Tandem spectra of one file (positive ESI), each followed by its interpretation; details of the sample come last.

{"Id": 1, "PrecMz": 196.0967, "Z": "1+", "mzs": [56.965,67.055,79.055,81.070,86.060,91.055,93.070,108.081,109.084,113.964,131.974,135.081,135.117,136.075,150.091,168.102,169.101,196.097], "intensities": [3,2,4,3,3,3,3,75,3,7,3,2,4,13,4,3,2,100], "annotation": ["","","C6H7+","","","","","C7H10N+","","","","","","C8H10NO+","C9H12NO+","","","C10H14NO3+ precursor"]}
Annotation: Likely formula C10H13NO3 ([M+H]+, ion C10H14NO3+). RT 3.2 min.
Ranked candidates for C10H13NO3 [M+H]+: 3-(5-formyl-2,4-dimethyl-1H-pyrrol-3-yl)propanoic acid, Cc1[nH]c(C=O)c(C)c1CCC(=O)O (50%); methyl 3-(2-formyl-4-methyl-1H-pyrrol-3-yl)propanoate, COC(=O)CCc1c(C)c[nH]c1C=O (7%); 3-(4-ethyl-5-formyl-1H-pyrrol-3-yl)propanoic acid, CCc1c(CCC(=O)O)c[nH]c1C=O (6%); something else (37%)

{"Id": 2, "PrecMz": 407.2036, "Z": "1+", "mzs": [81.070,93.070,95.086,107.086,119.086,121.102,145.101,147.116,157.101,159.118,161.132,169.086,197.132,199.148,255.210,371.259,389.194,407.204], "intensities": [13,10,16,18,10,20,10,11,12,16,10,29,12,9,9,18,9,100], "annotation": ["C6H9+","C7H9+","C7H11+","C8H11+","C9H11+","C9H13+","C11H13+","C11H15+","C12H13+","C12H15+","C12H17+","C9H13O3+","C15H17+","C15H19+","","","C20H30NaO6+","C20H32NaO7+ precursor"]}
Annotation: Tentative composition C20H32NaO7+. RT 3.8 min.

{"Id": 3, "PrecMz": 328.3206, "Z": "1+", "mzs": [57.071,58.066,71.086,85.101,104.071,111.977,309.186,310.311,328.320], "intensities": [9,19,8,3,26,2,2,3,100], "annotation": ["C4H9+","C3H8N+","C5H11+","C6H13+","C4H10NO2+","","","C20H40NO+","C20H42NO2+ precursor"]}
Annotation: [M+H]+ of C20H41NO2; probably carboxymethyl-hexadecyl-dimethylazanium, CCCCCCCCCCCCCCCC[N+](C)(C)CC(=O)[O-] or a near isomer. Class: Carboxylic acids and derivatives. RT 6.6 min.
Ranked candidates for C20H41NO2 [M+H]+: carboxymethyl-hexadecyl-dimethylazanium, CCCCCCCCCCCCCCCC[N+](C)(C)CC(=O)[O-] (81%); something else (19%)

{"Id": 4, "PrecMz": 381.2509, "Z": "1+", "mzs": [81.071,95.086,105.070,107.086,109.102,137.060,142.026,157.102,159.116,240.233,248.133,269.191,323.246,381.252], "intensities": [14,14,7,11,15,8,22,7,11,19,7,8,29,100], "annotation": ["C6H9+","C7H11+","C8H9+","C8H11+","C8H13+","C8H9O2+","C4H9KNO2+","C12H13+","C12H15+","C15H30NO+","","","C17H36KN2O+","C19H38KN2O3+ precursor"]}
Annotation: [M+K]+ of C19H38N2O3; a weak lead is Lauramidopropyl betaine, CCCCCCCCCCCC(=O)NCCC[N+](C)(C)CC(=O)[O-] or something close to it. Another ion of the same compound would help confirm this. RT 4.9 min.

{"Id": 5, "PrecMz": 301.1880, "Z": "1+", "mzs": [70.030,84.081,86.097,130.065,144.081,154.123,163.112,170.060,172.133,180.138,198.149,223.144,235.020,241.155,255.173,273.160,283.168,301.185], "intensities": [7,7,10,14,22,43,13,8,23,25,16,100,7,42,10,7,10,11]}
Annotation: Low-mass fragments fit 172.133 C9H18NO2+, 163.112 C11H15O+, 154.123 C9H16NO+, 86.097 C5H12N+, 84.081 C5H10N+. No confident formula. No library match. RT 3.0 min.

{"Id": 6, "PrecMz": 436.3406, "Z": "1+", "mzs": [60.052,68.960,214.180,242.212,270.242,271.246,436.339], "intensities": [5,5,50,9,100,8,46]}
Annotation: Formula candidates: C26H46NO4+ (score 0.36, explains 74%). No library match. RT 8.1 min.

{"Id": 7, "PrecMz": 319.2839, "Z": "1+", "mzs": [57.071,69.071,71.086,73.065,74.074,81.071,85.102,89.060,97.102,99.117,107.071,111.117,113.132,130.086,133.086,151.096,189.165,310.889], "intensities": [32,2,28,1,1,2,19,100,3,2,8,1,1,2,17,23,1,1], "annotation": ["C4H9+","","C5H11+","","","","C6H13+","","","","C4H11O3+","","","","","C6H15O4+","",""]}
Annotation: Likely formula C18H38O4 ([M+H]+, ion C18H39O4+). Class: Organooxygen compounds. RT 7.1 min.
Ranked candidates for C18H38O4 [M+H]+: Triethylene Glycol Monododecyl Ether, CCCCCCCCCCCCOCCOCCOCCO (30%); something else (70%)

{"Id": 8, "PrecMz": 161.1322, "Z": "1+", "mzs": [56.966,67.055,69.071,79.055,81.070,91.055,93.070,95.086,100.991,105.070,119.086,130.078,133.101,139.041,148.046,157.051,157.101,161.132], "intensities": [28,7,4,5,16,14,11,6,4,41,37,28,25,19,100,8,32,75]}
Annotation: Tentative composition C12H17+. RT 5.2 min.

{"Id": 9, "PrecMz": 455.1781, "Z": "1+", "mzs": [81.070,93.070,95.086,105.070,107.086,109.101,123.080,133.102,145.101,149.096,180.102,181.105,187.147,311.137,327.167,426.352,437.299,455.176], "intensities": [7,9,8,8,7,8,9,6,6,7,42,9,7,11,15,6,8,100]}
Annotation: Low-mass fragments fit 149.096 C10H13O+, 145.101 C11H13+, 133.102 C10H13+, 109.101 C8H13+, 105.070 C8H9+, 95.086 C7H11+, 93.070 C7H9+, 81.070 C6H9+. No confident formula. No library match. RT 4.1 min.

{"Id": 10, "PrecMz": 300.2895, "Z": "1+", "mzs": [57.071,58.066,71.086,85.102,95.086,104.071,133.101,155.085,156.089,159.117,160.120,197.132,211.148,212.151,253.195,254.198,282.279,300.289], "intensities": [7,17,6,3,2,30,2,6,2,4,2,2,6,5,12,13,5,100], "annotation": ["C4H9+","C3H8N+","C5H11+","C6H13+","C7H11+","C4H10NO2+","C10H13+","","","","","","","","","","C18H36NO+","C18H38NO2+ precursor"]}
Annotation: Likely formula C18H37NO2 ([M+H]+, ion C18H38NO2+). RT 5.9 min.

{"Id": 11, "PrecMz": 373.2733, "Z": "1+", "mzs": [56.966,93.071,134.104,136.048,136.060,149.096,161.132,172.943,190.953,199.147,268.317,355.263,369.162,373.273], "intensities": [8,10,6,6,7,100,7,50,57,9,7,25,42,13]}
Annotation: Tentative composition C24H37O3+. Some main peaks are unassigned, so the spectrum may be mixed. RT 6.5 min.

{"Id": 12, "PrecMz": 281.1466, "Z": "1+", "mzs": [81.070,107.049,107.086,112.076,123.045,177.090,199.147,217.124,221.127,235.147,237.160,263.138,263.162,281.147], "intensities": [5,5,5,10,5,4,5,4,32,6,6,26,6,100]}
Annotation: Composition C12H22N2NaO4+; not identified further. RT 3.1 min.

{"Id": 13, "PrecMz": 443.3513, "Z": "1+", "mzs": [69.070,75.027,81.070,93.070,95.086,107.086,109.101,119.086,121.101,133.101,135.117,145.102,147.116,149.096,161.131,165.814,189.163,209.133], "intensities": [10,9,22,8,19,10,12,12,15,10,12,14,15,100,16,8,9,10], "annotation": ["C5H9+","","C6H9+","C7H9+","C7H11+","C8H11+","C8H13+","C9H11+","C9H13+","C10H13+","C10H15+","C11H13+","C11H15+","C10H13O+","","","","C16H17+"]}
Annotation: Likely formula C29H46O3 ([M+H]+, ion C29H47O3+). RT 5.4 min.

{"Id": 14, "PrecMz": 212.2372, "Z": "1+", "mzs": [58.066,88.055,171.079,212.237], "intensities": [67,5,7,100], "annotation": ["C3H8N+","","","C14H30N+ precursor"]}
Annotation: Likely formula C14H29N ([M+H]+, ion C14H30N+). RT 6.2 min.

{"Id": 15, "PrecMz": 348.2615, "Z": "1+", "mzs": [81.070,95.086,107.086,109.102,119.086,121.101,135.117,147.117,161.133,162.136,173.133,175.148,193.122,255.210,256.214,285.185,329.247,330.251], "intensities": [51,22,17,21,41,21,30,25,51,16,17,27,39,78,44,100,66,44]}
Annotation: Neutral losses: H2O to 330.251. Low-mass fragments fit 147.117 C11H15+, 135.117 C10H15+, 121.101 C9H13+, 119.086 C9H11+, 109.102 C8H13+, 107.086 C8H11+, 95.086 C7H11+, 81.070 C6H9+. No confident formula. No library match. RT 4.6 min.

{"Id": 16, "PrecMz": 450.2225, "Z": "1+", "mzs": [70.066,72.081,86.097,107.086,108.081,135.117,136.076,164.070,178.123,180.138,182.081,190.050,195.149,218.044,236.055,254.066,307.128,325.139], "intensities": [13,74,13,12,18,17,12,35,20,13,18,21,20,14,26,31,23,100], "annotation": ["C4H8N+","C4H10N+","C5H12N+","C8H11+","C7H10N+","C10H15+","C8H10NO+","C9H10NO2+","C11H16NO+","C11H18NO+","C9H12NO3+","C10H8NO3+","C11H19N2O+","C11H8NO4+","C11H10NO5+","C11H12NO6+","C15H19N2O5+","C15H21N2O6+"]}
Annotation: Likely formula C22H31N3O7 ([M+H]+, ion C22H32N3O7+). RT 3.3 min.

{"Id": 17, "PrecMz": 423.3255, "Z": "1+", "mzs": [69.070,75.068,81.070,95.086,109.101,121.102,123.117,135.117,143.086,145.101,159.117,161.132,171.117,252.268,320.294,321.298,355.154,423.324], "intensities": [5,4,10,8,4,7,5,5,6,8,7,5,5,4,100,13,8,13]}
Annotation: Composition C29H43O2+; not identified further. This scan alone may not settle the call. Some main peaks are unassigned, so the spectrum may be mixed. RT 6.1 min.

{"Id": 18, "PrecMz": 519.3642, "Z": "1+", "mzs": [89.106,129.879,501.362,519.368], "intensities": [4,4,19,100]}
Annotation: Tentative composition C29H52NaO6+. This scan alone may not settle the call. RT 5.3 min.

{"Id": 19, "PrecMz": 286.3098, "Z": "1+", "mzs": [57.070,58.066,62.061,71.086,85.102,95.086,100.951,109.101,193.875,225.158,265.961,268.300,269.247,286.310], "intensities": [5,45,56,2,4,4,2,2,3,3,3,6,8,100], "annotation": ["C4H9+","C3H8N+","C2H8NO+","C5H11+","C6H13+","C7H11+","","C8H13+","","","","C18H38N+","","C18H40NO+ precursor"]}
Annotation: Likely formula C18H39NO ([M+H]+, ion C18H40NO+). RT 6.8 min.

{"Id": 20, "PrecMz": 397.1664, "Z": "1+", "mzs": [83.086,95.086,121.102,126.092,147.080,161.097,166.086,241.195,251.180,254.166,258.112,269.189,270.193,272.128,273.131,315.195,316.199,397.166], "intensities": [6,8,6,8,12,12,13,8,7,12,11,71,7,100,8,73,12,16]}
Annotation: Low-mass fragments fit 126.092 C7H12NO+, 121.102 C9H13+, 95.086 C7H11+, 83.086 C6H11+. No confident formula. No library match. RT 3.8 min.

{"Id": 21, "PrecMz": 123.0807, "Z": "1+", "mzs": [55.019,55.055,56.966,67.055,72.938,79.018,79.055,81.070,88.024,90.948,93.070,95.050,95.086,97.008,100.025,105.070,118.035,123.081], "intensities": [2,3,5,15,6,9,10,20,7,3,4,8,26,2,6,4,2,100], "annotation": ["C3H3O+","C4H7+","","C5H7+","","C5H3O+","C6H7+","C6H9+","","","C7H9+","C6H7O+","C7H11+","","","C8H9+","","C8H11O+ precursor"]}
Annotation: Likely formula C8H10O ([M+H]+, ion C8H11O+). RT 3.0 min.

{"Id": 22, "PrecMz": 394.3290, "Z": "1+", "mzs": [86.097,115.039,132.102,148.150,238.045,394.328], "intensities": [14,4,9,4,4,100], "annotation": ["C5H12N+","C5H7O3+","C6H14NO2+","","","C22H45NNaO3+ precursor"]}
Annotation: [M+Na]+ of C22H45NO3; probably N,N-bis(2-hydroxyethyl)octadecanamide, CCCCCCCCCCCCCCCCCC(=O)N(CCO)CCO or a near isomer. Another ion of the same compound would help confirm this. RT 7.8 min.

{"Id": 23, "PrecMz": 410.2508, "Z": "1+", "mzs": [81.070,95.086,101.060,105.070,107.086,109.102,119.087,121.101,133.102,135.117,145.101,157.101,159.118,173.132,209.132,251.178,393.280,410.253], "intensities": [10,9,7,5,7,7,5,9,7,6,9,16,11,9,10,6,6,100], "annotation": ["C6H9+","C7H11+","C5H9O2+","C8H9+","C8H11+","C8H13+","C9H11+","C9H13+","C10H13+","C10H15+","C11H13+","C12H13+","C12H15+","C13H17+","C16H17+","","","C20H37NNaO6+ precursor"]}
Annotation: Tentative composition C20H37NNaO6+. Another ion of the same compound would help confirm this. RT 4.2 min.

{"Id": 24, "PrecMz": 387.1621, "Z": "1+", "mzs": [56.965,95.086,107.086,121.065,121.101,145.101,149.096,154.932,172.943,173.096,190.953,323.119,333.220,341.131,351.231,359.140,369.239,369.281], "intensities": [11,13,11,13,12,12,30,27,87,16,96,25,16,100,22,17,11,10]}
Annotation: Low-mass fragments fit 149.096 C10H13O+, 145.101 C11H13+, 121.101 C9H13+, 121.065 C8H9O+, 107.086 C8H11+, 95.086 C7H11+. No confident formula. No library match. RT 5.7 min.

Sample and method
Source: Rattus norvegicus
Acquired on: Q Exactive
Run details: method: C18 reverse phase, positive mode, Q Exactive; latitude and longitude as deposited: 42.06 N, 87.67 W; strain: Sprague Dawley; time: time point 2; extract: methanol-water methanol-water (1:1); material: feces; treatment: control diet
Title: ONR Primary - Stool and Plasma
Keywords: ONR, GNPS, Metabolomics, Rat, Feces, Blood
